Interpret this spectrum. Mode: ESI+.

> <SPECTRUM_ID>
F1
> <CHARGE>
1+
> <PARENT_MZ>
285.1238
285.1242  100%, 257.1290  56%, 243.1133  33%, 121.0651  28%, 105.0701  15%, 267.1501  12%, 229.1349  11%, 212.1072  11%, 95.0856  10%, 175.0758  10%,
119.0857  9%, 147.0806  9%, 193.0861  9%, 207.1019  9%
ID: Tentative composition C16H17N2O3+. The call may need more than this one scan. (p = 0.66). Elutes at 7.0 min.
Possible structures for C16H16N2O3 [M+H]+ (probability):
- Fusarindole D, O=C(CCC(O)CO)c1nccc2c1[nH]c1ccccc12 0.19
- Fusarindole E, O=C(c1nccc2c1[nH]c1ccccc12)C(O)CCCO 0.05
- not listed 0.76
Peaks:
- 285.1242 C16H17N2O3+ (precursor)
- 257.1290 C15H17N2O2+ loss of CO
- 243.1133 C14H15N2O2+ loss of C2H2O
- 229.1349 C14H17N2O+ loss of C2O2
- 212.1072 C14H14NO+ loss of C2H3NO2
- 207.1019 C12H15O3+ loss of C4H2N2
- 193.0861 C11H13O3+ loss of C5H4N2
- 175.0758 C11H11O2+
- 147.0806 C10H11O+
- 121.0651 C8H9O+
- 119.0857 C9H11+
- 105.0701 C8H9+
- 95.0856 C7H11+

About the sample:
Source given for the study: environmental samples
Acquired on: Q Exactive
Run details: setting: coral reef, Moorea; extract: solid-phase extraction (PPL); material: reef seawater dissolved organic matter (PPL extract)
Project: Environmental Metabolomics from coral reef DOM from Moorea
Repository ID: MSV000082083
